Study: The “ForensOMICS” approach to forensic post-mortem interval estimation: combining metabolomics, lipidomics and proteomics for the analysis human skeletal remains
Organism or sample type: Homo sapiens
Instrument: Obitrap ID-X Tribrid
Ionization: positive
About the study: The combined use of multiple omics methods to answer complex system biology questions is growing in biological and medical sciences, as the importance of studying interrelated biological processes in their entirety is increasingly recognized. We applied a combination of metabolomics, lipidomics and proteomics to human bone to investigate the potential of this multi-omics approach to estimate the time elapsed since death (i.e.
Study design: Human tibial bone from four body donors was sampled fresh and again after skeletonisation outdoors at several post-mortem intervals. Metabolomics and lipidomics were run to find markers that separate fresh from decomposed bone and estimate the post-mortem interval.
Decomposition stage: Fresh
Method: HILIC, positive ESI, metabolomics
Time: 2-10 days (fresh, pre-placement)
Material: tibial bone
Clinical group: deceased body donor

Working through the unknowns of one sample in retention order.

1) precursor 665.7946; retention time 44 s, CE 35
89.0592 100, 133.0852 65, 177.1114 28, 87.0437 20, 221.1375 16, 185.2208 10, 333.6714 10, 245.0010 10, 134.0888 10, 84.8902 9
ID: Formula: undetermined. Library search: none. The spectrum may be mixed.

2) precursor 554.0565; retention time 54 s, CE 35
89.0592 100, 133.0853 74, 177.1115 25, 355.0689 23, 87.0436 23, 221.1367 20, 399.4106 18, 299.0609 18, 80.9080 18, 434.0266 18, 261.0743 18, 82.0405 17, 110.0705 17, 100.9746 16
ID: Formula: undetermined. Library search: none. The spectrum may be mixed.

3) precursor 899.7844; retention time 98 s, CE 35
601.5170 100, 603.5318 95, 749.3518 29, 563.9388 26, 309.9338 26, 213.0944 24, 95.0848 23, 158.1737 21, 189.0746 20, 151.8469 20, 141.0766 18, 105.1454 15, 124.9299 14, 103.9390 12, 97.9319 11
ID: Ion formula probably C57H104NO6+.

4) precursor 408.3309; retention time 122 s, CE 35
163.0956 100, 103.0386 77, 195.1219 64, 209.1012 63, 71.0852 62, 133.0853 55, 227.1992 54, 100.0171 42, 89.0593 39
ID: Ion formula probably C21H46NO6+. Another ion of the same compound would help confirm this. (p = 0.80).
Annotated peaks: 209.1012 C8H17O6+ (loss of C13H29N); 195.1219 C8H19O5+; 163.0956 C7H15O4+; 103.0386 C4H7O3+; 71.0852 C5H11+

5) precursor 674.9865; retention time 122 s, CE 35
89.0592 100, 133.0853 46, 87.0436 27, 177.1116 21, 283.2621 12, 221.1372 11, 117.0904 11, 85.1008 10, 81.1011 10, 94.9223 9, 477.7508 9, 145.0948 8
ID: Formula: undetermined. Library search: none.

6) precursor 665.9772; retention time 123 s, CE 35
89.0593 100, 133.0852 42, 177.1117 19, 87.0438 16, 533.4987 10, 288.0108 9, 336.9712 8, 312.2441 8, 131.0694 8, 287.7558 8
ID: Formula: undetermined. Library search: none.

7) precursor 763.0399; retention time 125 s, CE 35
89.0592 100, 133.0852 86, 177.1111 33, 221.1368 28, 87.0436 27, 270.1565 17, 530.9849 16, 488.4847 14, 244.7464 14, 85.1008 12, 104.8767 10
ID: Formula: undetermined. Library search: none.

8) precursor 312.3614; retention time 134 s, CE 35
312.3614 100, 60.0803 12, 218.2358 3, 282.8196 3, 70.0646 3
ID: Ion formula probably C21H46N+. Class: Organonitrogen compounds. (p = 0.89).
Annotated peaks: 312.3614 C21H46N+ (precursor); 60.0803 C3H10N+
Possible structures for C21H46N [M]+ (probability): trimethyl(octadecyl)azanium, CCCCCCCCCCCCCCCCCC[N+](C)(C)C (30%); 2-ethylhexadecyl(trimethyl)azanium, CCCCCCCCCCCCCCC(CC)C[N+](C)(C)C (4%); not listed (66%)

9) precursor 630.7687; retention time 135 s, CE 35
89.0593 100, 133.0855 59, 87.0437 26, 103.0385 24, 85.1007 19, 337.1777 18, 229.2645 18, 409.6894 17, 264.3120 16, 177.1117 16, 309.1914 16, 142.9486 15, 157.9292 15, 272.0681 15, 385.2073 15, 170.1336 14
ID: Formula: undetermined. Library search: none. The spectrum may be mixed.

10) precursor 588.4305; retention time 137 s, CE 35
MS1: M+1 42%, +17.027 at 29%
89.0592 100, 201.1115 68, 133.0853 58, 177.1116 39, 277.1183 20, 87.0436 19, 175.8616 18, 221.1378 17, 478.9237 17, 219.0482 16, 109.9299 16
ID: Formula: undetermined. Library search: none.

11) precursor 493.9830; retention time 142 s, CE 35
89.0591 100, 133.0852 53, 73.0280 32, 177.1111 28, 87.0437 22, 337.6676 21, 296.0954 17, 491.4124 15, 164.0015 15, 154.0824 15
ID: Formula: undetermined. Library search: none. The spectrum may be mixed.

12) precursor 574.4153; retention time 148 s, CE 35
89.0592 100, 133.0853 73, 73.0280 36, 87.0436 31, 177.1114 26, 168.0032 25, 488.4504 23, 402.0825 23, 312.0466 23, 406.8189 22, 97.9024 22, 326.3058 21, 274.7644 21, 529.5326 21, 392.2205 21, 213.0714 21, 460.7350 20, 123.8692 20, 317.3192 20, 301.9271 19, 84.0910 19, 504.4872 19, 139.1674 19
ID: Formula: undetermined. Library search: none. The spectrum may be mixed.

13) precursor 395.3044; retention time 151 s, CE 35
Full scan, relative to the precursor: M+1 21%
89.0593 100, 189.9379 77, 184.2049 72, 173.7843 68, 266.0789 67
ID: Ion formula probably C26H39N2O+. Another ion of the same compound would help confirm this. Much of the strong signal is not assigned to this ion.

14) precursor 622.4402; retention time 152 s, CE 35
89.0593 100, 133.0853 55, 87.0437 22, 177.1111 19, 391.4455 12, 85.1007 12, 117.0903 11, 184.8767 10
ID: Candidate ion formulas, none certain: C32H65NO8P+ (score 0.12, explains 83%). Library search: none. The spectrum may be mixed.

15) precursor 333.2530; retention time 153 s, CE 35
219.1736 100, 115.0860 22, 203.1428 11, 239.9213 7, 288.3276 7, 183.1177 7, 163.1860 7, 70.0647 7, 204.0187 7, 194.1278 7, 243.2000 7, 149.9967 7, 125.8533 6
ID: Ion formula probably C20H33N2O2+. A better scan would help confirm this. (p = 0.69).
Annotated peaks: 219.1736 C15H23O+ (loss of C5H10N2O); 203.1428 C14H19O+ (loss of C6H14N2O); 115.0860 C5H11N2O+; 70.0647 C4H8N+

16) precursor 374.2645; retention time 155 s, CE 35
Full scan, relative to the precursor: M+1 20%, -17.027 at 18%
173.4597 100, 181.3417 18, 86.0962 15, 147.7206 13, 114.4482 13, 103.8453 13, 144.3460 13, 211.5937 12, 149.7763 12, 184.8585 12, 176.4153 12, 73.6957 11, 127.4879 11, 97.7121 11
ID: Ion formula probably C21H37NNaO3+. Another ion of the same compound would help confirm this. Much of the strong signal is not assigned to this ion.

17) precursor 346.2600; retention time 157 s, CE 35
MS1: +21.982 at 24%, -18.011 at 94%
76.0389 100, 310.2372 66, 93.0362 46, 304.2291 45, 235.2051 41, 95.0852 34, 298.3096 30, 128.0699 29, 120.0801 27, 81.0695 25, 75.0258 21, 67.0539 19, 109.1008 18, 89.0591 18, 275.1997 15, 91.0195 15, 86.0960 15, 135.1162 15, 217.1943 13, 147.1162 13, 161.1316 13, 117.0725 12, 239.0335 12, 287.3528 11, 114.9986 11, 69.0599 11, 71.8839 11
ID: Formula: undetermined. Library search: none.

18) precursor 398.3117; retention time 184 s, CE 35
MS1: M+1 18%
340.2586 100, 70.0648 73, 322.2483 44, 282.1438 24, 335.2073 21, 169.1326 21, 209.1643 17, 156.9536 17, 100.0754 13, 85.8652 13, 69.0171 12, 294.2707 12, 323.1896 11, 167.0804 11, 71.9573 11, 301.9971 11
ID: Formula: undetermined. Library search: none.

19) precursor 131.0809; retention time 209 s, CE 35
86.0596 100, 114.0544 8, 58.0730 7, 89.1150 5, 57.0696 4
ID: Likely formula C5H10N2O2 ([M+H]+, ion C5H11N2O2+). A better scan would help confirm this. (p = 0.86) The spectrum may be mixed.
Annotated peaks: 114.0544 C5H8NO2+ (loss of NH3); 86.0596 C4H8NO+ (loss of CH3NO); 57.0696 C4H9+ (loss of CH2N2O2)
